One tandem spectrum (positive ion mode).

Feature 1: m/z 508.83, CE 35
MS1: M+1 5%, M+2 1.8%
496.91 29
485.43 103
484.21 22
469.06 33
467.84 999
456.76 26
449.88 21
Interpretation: Reads as inorganic or metal-containing ion. Observed at 5.1 min.

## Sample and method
Instrument: LTQ-FT (Thermo Fisher Scientific)
Sample: blank injection
Study: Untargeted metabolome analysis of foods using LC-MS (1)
